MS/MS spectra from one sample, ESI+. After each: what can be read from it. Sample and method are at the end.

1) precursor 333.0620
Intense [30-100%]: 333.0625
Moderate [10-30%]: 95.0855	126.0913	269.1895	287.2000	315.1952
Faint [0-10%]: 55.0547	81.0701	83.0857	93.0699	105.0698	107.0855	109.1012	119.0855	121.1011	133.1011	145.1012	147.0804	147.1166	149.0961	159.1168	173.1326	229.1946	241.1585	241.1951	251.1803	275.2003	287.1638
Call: The ion is C12H14N4NaO4S+. Another ion of the same compound would help confirm this. Retention 3.1 min.

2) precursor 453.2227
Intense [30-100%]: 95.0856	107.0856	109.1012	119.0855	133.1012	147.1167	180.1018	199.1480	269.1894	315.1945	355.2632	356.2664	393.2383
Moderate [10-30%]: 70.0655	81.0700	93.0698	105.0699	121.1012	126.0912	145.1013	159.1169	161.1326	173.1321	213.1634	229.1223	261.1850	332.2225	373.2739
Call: Fragments with one fitting formula: 173.1321 C13H17+, 161.1326 C12H17+, 159.1169 C12H15+, 147.1167 C11H15+, 145.1013 C11H13+, 133.1012 C10H13+, 119.0855 C9H11+, 109.1012 C8H13+, 107.0856 C8H11+, 105.0699 C8H9+, 95.0856 C7H11+, 93.0698 C7H9+, 81.0700 C6H9+, 70.0655 C4H8N+. No confident formula. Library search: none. Retention 3.1 min.

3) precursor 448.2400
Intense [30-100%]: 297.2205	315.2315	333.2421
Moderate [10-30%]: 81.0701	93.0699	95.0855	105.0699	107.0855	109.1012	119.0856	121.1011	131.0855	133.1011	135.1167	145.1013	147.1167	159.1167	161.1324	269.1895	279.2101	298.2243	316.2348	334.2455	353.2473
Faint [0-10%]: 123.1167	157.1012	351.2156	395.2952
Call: C21H38NO7S+; most likely C21H34O7S as [M+NH4]+. No structure assigned. Retention 3.2 min.

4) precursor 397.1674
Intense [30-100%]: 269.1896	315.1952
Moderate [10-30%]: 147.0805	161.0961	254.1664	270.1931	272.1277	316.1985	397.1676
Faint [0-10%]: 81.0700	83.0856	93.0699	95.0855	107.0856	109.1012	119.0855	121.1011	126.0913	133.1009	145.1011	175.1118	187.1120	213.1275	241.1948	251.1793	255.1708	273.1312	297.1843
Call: Fragments with one fitting formula: 107.0856 C8H11+, 95.0855 C7H11+. No confident formula. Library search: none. Retention 3.2 min.

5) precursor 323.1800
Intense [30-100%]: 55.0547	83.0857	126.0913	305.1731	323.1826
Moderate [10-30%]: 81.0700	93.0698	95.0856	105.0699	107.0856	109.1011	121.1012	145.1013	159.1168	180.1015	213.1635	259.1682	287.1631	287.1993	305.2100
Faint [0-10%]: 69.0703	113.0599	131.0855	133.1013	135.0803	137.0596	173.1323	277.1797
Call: Fragments with one fitting formula: 173.1323 C13H17+, 159.1168 C12H15+, 145.1013 C11H13+, 133.1013 C10H13+, 131.0855 C10H11+, 109.1011 C8H13+, 107.0856 C8H11+, 105.0699 C8H9+, 95.0856 C7H11+, 93.0698 C7H9+, 83.0857 C6H11+, 81.0700 C6H9+, 69.0703 C5H9+, 55.0547 C4H7+. Formula candidates: C17H27N2O2S+ 0.43; C13H27N2O7+ 0.25. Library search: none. Retention 3.4 min.

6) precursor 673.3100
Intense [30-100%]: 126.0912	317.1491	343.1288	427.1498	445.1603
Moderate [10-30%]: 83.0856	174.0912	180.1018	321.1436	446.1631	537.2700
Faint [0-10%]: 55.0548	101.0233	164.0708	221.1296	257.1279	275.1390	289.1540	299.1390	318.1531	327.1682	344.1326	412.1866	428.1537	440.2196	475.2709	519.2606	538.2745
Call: Fragments with one fitting formula: 101.0233 C4H5O3+, 83.0856 C6H11+, 55.0548 C4H7+. No confident formula. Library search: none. Retention 3.4 min.

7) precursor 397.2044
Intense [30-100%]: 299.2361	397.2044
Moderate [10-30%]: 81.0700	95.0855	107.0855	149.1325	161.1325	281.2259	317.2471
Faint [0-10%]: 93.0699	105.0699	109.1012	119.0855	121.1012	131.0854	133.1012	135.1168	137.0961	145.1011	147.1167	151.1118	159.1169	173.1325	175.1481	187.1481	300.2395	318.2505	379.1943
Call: C21H33O5S+; most likely C21H32O5S as [M+H]+. No structure assigned. Class: Steroids and steroid derivatives. Estimated probability 0.85. Retention 3.4 min.
Chance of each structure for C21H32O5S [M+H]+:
  CC(=O)C1=CCC2C3CCC4CC(OS(=O)(=O)O)CCC4(C)C3CCC12C (in silico): 0.09
  CC(=O)C1CCC2C3CC=C4CCCC(OS(=O)(=O)O)C4(C)C3CCC12C: 0.03
  other: 0.88
Peak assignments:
  397.2044 C21H33O5S+ precursor
  379.1943 C21H31O4S+ (loss of H2O)
  317.2471 C21H33O2+ (loss of SO3)
  299.2361 C21H31O+ (loss of H2O4S)
  187.1481 C14H19+
  175.1481 C13H19+
  173.1325 C13H17+
  161.1325 C12H17+
  159.1169 C12H15+
  151.1118 C10H15O+
  149.1325 C11H17+
  147.1167 C11H15+
  145.1011 C11H13+
  137.0961 C9H13O+
  135.1168 C10H15+
  133.1012 C10H13+
  131.0854 C10H11+
  119.0855 C9H11+
  109.1012 C8H13+
  107.0855 C8H11+
  105.0699 C8H9+
  95.0855 C7H11+
  93.0699 C7H9+
  81.0700 C6H9+

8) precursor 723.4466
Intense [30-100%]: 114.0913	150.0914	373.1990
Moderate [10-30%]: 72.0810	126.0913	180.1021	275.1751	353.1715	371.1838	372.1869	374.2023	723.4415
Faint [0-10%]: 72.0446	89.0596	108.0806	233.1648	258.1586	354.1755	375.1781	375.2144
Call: Fragments with one fitting formula: 89.0596 C4H9O2+, 72.0810 C4H10N+, 72.0446 C3H6NO+. No confident formula. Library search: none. Retention 3.4 min.

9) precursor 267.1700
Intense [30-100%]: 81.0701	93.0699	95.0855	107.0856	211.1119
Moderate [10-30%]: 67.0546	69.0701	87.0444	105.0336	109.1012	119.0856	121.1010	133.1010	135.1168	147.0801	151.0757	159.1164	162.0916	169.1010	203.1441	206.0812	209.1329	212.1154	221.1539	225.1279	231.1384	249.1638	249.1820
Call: Fragments with one fitting formula: 159.1164 C12H15+, 135.1168 C10H15+, 133.1010 C10H13+, 119.0856 C9H11+, 109.1012 C8H13+, 107.0856 C8H11+, 95.0855 C7H11+, 93.0699 C7H9+, 87.0444 C4H7O2+, 81.0701 C6H9+, 69.0701 C5H9+, 67.0546 C5H7+. No confident formula. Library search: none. Retention 3.4 min.

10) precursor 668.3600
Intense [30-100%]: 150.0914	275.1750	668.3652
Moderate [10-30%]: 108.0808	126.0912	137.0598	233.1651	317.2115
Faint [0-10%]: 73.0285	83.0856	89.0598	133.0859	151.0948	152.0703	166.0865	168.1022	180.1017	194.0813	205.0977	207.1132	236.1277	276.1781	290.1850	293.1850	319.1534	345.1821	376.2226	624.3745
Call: Fragments with one fitting formula: 108.0808 C7H10N+, 89.0598 C4H9O2+, 83.0856 C6H11+. No confident formula. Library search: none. Retention 3.4 min.

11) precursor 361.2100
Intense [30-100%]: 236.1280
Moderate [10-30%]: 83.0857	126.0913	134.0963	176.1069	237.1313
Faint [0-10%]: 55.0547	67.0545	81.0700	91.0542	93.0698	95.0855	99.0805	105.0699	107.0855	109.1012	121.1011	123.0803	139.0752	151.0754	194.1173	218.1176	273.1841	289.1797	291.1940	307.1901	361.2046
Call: Fragments with one fitting formula: 134.0963 C9H12N+, 95.0855 C7H11+, 93.0698 C7H9+, 83.0857 C6H11+, 81.0700 C6H9+, 55.0547 C4H7+. No confident formula. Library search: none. Retention 3.5 min.

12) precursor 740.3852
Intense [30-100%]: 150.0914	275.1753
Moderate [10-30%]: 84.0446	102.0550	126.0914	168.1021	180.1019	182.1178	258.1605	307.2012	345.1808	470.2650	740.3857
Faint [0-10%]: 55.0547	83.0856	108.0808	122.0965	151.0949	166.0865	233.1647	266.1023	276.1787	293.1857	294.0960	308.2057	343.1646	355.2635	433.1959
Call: Fragments with one fitting formula: 122.0965 C8H12N+, 108.0808 C7H10N+, 102.0550 C4H8NO2+, 84.0446 C4H6NO+, 83.0856 C6H11+, 55.0547 C4H7+. No confident formula. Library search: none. Retention 3.5 min.

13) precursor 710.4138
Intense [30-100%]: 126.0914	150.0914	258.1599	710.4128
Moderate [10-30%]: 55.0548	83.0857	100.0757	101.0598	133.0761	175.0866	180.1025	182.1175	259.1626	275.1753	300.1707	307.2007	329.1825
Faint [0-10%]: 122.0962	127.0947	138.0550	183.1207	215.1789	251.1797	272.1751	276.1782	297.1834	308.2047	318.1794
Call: Fragments with one fitting formula: 133.0761 C8H9N2+, 122.0962 C8H12N+, 83.0857 C6H11+, 55.0548 C4H7+. No confident formula. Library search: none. Retention 3.5 min.

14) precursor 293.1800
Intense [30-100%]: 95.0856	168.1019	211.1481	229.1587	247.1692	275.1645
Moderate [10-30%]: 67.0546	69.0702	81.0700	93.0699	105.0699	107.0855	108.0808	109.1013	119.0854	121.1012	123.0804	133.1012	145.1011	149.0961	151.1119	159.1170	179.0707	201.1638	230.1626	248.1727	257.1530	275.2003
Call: Fragments with one fitting formula: 159.1170 C12H15+, 109.1013 C8H13+, 108.0808 C7H10N+, 93.0699 C7H9+, 81.0700 C6H9+, 69.0702 C5H9+, 67.0546 C5H7+. No confident formula. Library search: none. Retention 3.5 min.

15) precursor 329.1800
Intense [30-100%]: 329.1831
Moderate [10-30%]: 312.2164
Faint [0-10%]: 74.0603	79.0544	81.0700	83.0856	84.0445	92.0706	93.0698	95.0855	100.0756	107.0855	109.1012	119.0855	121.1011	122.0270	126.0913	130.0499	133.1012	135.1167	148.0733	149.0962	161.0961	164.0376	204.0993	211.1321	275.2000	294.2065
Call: Fragments with one fitting formula: 135.1167 C10H15+, 133.1012 C10H13+, 130.0499 C5H8NO3+, 119.0855 C9H11+, 109.1012 C8H13+, 107.0855 C8H11+, 95.0855 C7H11+, 93.0698 C7H9+, 92.0706 C3H10NO2+, 84.0445 C4H6NO+, 83.0856 C6H11+, 81.0700 C6H9+, 79.0544 C6H7+, 74.0603 C3H8NO+. No confident formula. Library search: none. Retention 3.5 min.

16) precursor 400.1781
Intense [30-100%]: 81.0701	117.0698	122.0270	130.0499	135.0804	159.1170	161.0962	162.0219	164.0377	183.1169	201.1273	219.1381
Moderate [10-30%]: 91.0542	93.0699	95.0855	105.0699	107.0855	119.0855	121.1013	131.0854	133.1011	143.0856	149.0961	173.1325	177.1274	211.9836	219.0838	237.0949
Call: C19H30NO6S+; most likely C19H29NO6S as [M+H]+. No structure assigned. Estimated probability 0.77. Retention 3.5 min.
Peak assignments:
  237.0949 C13H17O2S+
  219.1381 C14H19O2+
  219.0838 C13H15OS+
  201.1273 C14H17O+
  183.1169 C14H15+
  177.1274 C12H17O+
  173.1325 C13H17+
  164.0377 C5H10NO3S+
  162.0219 C5H8NO3S+
  161.0962 C11H13O+
  159.1170 C12H15+
  149.0961 C10H13O+
  143.0856 C11H11+
  135.0804 C9H11O+
  133.1011 C10H13+
  131.0854 C10H11+
  130.0499 C5H8NO3+
  122.0270 C3H8NO2S+
  119.0855 C9H11+
  117.0698 C9H9+
  107.0855 C8H11+
  105.0699 C8H9+
  95.0855 C7H11+
  93.0699 C7H9+
  91.0542 C7H7+
  81.0701 C6H9+

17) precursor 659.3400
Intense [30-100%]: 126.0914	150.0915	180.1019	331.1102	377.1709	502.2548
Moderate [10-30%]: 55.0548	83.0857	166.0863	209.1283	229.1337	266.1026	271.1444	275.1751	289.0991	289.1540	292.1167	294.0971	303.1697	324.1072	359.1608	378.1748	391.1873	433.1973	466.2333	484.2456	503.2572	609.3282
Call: Fragments with one fitting formula: 83.0857 C6H11+, 55.0548 C4H7+. No confident formula. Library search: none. Retention 3.6 min.

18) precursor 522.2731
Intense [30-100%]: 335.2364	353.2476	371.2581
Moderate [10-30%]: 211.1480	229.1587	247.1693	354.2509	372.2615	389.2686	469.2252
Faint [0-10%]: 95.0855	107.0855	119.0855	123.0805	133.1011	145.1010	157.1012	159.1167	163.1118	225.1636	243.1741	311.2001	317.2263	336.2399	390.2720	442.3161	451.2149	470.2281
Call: The ion is C24H44NO9S+. Retention 3.6 min.

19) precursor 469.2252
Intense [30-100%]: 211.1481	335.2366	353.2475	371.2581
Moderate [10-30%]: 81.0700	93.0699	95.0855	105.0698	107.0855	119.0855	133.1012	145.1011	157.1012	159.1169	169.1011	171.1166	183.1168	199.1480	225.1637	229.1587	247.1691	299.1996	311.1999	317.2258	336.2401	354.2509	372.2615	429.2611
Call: Best ion formula, uncertain: C24H37O7S+. Estimated probability 0.59. Retention 3.6 min.
Chance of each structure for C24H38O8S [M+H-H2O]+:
  CC(CCC(=O)O)C1CCC2C3C(OS(=O)(=O)O)CC4CC(=O)CCC4(C)C3CC(O)C12C: 0.48
  other: 0.52
Peak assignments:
  371.2581 C24H35O3+ (loss of H2O4S)
  311.1999 C21H27O2+
  299.1996 C20H27O2+
  247.1691 C16H23O2+
  229.1587 C16H21O+
  225.1637 C17H21+
  211.1481 C16H19+
  199.1480 C15H19+
  183.1168 C14H15+
  171.1166 C13H15+
  169.1011 C13H13+
  159.1169 C12H15+
  157.1012 C12H13+
  145.1011 C11H13+
  133.1012 C10H13+
  119.0855 C9H11+
  107.0855 C8H11+
  105.0698 C8H9+
  95.0855 C7H11+
  93.0699 C7H9+
  81.0700 C6H9+

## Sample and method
Organism: Rattus norvegicus
Instrument: Q Exactive
Sample: material: feces
Data set: ONR RatStudy
